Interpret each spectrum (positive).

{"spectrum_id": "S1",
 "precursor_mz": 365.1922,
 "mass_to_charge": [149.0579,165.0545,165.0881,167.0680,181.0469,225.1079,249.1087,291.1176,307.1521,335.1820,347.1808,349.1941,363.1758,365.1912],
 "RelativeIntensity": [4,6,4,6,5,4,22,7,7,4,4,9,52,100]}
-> Tentative formulas, best first: C15H29N2O8+ (93% of fragment height). If right, neutral C15H28N2O8, [M+H]+. If C15H29N2O8+: fragment formulas: 347.1808 C15H27N2O7+, 335.1820 C14H27N2O7+, 307.1521 C12H23N2O7+, 291.1176 C11H19N2O7+, 249.1087 C9H17N2O6+, 225.1079 C7H17N2O6+, 181.0469 C4H9N2O6+, 167.0680 C4H11N2O5+, 165.0881 C5H13N2O4+, 165.0545 C9H9O3+. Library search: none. RT = 4.1 min

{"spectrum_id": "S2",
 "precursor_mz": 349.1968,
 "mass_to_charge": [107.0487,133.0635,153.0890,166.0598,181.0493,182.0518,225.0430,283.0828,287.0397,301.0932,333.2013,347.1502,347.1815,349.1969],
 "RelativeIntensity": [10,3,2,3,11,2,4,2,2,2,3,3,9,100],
 "annotation": ["C7H7O+","C9H9O+","C4H13N2O4+ (C11H16O3 lost)","","C9H9O4+ (C6H20N2O3 lost)","","","","","","","","","precursor"]}
-> Ion formula probably C15H29N2O7+. This spectrum alone may not be enough to confirm it. RT = 4.1 min

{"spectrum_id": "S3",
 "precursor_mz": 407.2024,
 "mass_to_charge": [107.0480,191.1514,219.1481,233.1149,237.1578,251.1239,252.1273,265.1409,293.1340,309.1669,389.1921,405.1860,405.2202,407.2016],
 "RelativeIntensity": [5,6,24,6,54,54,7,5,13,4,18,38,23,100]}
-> Composition C20H32NaO7+; not identified further. This scan alone may not settle the call. RT = 4.1 min

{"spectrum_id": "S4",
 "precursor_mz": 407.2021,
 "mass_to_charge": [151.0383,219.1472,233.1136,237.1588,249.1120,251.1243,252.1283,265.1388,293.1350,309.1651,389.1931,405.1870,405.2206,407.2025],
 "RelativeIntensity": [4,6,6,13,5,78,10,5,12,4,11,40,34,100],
 "annotation": ["","","C12H18NaO3+ (C8H14O4 lost)","","","C12H20NaO4+ (C8H12O3 lost)","","C13H22NaO4+ (C7H10O3 lost)","C14H22NaO5+ (C6H10O2 lost)","C15H26NaO5+ (C5H6O2 lost)","C20H30NaO6+ (H2O lost)","","","precursor"]}
-> Ion formula probably C20H32NaO7+. RT = 4.2 min

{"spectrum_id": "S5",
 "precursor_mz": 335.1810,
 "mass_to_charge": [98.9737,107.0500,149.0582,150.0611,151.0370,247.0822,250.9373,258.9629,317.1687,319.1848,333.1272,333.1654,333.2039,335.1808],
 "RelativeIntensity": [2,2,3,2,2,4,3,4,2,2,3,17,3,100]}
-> Mass differences fit H2O to 317.1687. Tentative formulas, best first: C14H27N2O7+ (58% of fragment height). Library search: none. RT = 4.2 min

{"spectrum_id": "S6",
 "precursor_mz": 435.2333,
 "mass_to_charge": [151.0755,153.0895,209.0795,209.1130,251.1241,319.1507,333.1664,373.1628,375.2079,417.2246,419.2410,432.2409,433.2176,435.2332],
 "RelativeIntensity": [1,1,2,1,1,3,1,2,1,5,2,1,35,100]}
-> Mass differences fit H2O to 417.2246. Tentative formulas, best first: C19H35N2O9+ (81% of fragment height). If right, neutral C19H34N2O9, [M+H]+. If C19H35N2O9+: fragments: 417.2246 C19H33N2O8+, 373.1628 C16H25N2O8+. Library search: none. RT = 4.3 min

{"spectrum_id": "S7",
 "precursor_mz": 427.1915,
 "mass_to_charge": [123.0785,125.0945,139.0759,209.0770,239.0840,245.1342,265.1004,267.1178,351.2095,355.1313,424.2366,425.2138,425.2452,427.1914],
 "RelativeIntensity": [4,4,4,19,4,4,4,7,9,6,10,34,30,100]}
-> Ion formula probably C19H32NaO9+. This ion alone may not settle the call. RT = 4.3 min

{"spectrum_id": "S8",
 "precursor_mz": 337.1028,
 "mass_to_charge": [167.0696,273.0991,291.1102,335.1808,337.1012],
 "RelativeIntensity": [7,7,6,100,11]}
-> Composition C18H18NaO5+; not identified further. This ion alone may not settle the call. Some main peaks are unassigned, so the spectrum may be mixed. RT = 4.4 min

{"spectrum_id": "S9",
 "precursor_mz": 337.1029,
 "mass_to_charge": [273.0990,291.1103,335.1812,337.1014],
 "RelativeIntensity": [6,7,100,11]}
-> Ion formula probably C18H18NaO5+. This ion alone may not settle the call. Some main peaks are unassigned, so the spectrum may be mixed. RT = 4.4 min

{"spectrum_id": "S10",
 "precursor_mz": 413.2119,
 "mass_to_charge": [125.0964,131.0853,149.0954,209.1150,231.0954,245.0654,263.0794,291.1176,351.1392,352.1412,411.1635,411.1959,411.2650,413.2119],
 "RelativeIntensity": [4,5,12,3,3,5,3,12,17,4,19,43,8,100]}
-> Ion formula probably C19H34NaO8+. This ion alone may not settle the call. RT = 4.4 min

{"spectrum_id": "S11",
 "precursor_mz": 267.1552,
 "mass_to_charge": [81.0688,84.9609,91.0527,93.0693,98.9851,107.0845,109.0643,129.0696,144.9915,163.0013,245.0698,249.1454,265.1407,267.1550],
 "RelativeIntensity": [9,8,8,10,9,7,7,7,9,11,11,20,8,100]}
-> Ion formula probably C13H24NaO4+. This scan alone may not settle the call. RT = 4.4 min

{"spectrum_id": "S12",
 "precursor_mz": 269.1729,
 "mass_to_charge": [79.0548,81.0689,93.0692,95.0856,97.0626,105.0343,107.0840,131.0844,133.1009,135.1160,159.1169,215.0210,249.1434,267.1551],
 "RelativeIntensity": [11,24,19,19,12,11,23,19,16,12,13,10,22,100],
 "annotation": ["C6H7+ (C9H18O4 lost)","C6H9+ (C9H16O4 lost)","C7H9+ (C8H16O4 lost)","C7H11+ (C8H14O4 lost)","","C7H5O+ (C8H20O3 lost)","C8H11+ (C7H14O4 lost)","C10H11+ (C5H14O4 lost)","C10H13+ (C5H12O4 lost)","C10H15+ (C5H10O4 lost)","C12H15+ (C3H10O4 lost)","","",""]}
-> Ion formula probably C15H25O4+. This scan alone may not settle the call. RT = 4.5 min

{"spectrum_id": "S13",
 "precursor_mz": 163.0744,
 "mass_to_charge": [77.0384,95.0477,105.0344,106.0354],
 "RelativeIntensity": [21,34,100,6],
 "annotation": ["C6H5+ (C4H6O2 lost)","C6H7O+ (C4H4O lost)","C7H5O+ (C3H6O lost)",""]}
-> Ion formula probably C10H11O2+. This scan alone may not settle the call. RT = 4.5 min.
Possible structures (probability): Benzoylacetone, CC(=O)CC(=O)c1ccccc1 as [M+H]+ 25% | 2-hydroxypropyl benzoate, CC(O)COC(=O)c1ccccc1 as [M+H-H2O]+ 4% | Allyl benzoate, C=CCOC(=O)c1ccccc1 as [M+H]+ 3% | none of these 68%

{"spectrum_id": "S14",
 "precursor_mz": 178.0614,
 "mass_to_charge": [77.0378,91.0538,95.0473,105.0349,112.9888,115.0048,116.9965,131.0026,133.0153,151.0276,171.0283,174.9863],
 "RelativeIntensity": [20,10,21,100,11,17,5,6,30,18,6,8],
 "annotation": ["C6H5+ (C2H3N3O2 lost)","C7H7+ (CHN3O2 lost)","","C7H5O+ (CH3N3O lost)","","","","","","","",""]}
-> Ion formula probably C8H8N3O2+. RT = 4.5 min.
Possible structures for C8H7N3O2 [M+H]+ (probability): azidomethyl benzoate, [N-]=[N+]=NCOC(=O)c1ccccc1 17% | N-carbamoyliminobenzamide, NC(=O)N=NC(=O)c1ccccc1 5% | none of these 78%

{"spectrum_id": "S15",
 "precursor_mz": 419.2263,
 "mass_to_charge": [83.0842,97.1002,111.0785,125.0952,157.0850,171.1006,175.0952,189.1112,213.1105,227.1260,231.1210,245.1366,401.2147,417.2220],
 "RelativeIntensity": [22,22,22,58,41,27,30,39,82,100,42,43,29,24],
 "annotation": ["C6H11+","C7H13+","","C8H13O+","C8H13O3+","C9H15O3+","C8H15O4+","C9H17O4+","C11H17O4+","C12H19O4+ (C8H16O5 lost)","C11H19O5+ (C9H16O4 lost)","C12H21O5+ (C8H14O4 lost)","C20H33O8+ (H2O lost)",""]}
-> Ion formula probably C20H35O9+. RT = 4.6 min

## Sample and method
Source: Homo sapiens
MS platform: impact
Preparation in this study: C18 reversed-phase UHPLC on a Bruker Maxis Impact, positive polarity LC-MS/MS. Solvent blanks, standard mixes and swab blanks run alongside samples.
Method: C18 RP-UHPLC, positive mode, Bruker Maxis Impact
Study: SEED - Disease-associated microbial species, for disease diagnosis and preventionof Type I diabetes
